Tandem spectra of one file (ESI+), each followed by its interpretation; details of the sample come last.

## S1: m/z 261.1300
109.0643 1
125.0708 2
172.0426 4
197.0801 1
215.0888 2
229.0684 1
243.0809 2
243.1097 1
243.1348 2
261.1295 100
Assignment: Ion formula C10H22NaO6+; adduct and structure open. Another ion of the same compound would help confirm this. Observed at 1.4 min.

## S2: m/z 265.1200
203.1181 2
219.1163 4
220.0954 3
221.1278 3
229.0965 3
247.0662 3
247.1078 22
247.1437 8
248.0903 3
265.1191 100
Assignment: No formula scored well. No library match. Observed at 1.4 min.

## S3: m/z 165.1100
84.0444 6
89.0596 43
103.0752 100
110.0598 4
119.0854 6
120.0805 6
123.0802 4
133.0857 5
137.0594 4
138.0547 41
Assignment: [M+H]+ of C7H16O4; a weak lead is Triethylene glycol monomethyl ether, COCCOCCOCCO or something close to it. Observed at 1.5 min.
Structure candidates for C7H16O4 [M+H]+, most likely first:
Triethylene glycol monomethyl ether, COCCOCCOCCO: 42%
something else: 58%
Fragment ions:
103.0752 = C5H11O2+
89.0596 = C4H9O2+

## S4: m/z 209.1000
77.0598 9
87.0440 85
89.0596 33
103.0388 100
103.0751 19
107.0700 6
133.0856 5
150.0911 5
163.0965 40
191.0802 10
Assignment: Fragments with one fitting formula: 163.0965 C7H15O4+, 107.0700 C4H11O3+, 103.0751 C5H11O2+, 103.0388 C4H7O3+, 89.0596 C4H9O2+, 87.0440 C4H7O2+. No formula scored well. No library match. Observed at 1.6 min.

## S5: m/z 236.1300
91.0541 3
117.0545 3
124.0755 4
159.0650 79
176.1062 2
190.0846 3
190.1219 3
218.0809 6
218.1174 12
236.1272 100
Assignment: C13H18NO3+; most likely C13H17NO3 as [M+H]+. No structure assigned. Observed at 1.6 min.

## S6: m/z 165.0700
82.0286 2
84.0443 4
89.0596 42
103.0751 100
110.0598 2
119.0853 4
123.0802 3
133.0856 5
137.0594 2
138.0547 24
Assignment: Fragments with one fitting formula: 103.0751 C5H11O2+, 89.0596 C4H9O2+. No formula scored well. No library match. Observed at 1.6 min.

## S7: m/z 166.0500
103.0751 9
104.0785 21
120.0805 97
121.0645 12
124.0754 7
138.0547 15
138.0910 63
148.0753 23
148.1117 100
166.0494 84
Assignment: Ion formula probably C8H8NO3+. The call may need more than this one scan. Observed at 1.6 min.

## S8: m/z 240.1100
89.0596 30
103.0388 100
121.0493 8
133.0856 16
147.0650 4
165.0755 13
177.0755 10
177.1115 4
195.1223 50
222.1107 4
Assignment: Fragments with one fitting formula: 103.0388 C4H7O3+, 89.0596 C4H9O2+. No formula scored well. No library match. Observed at 1.7 min.
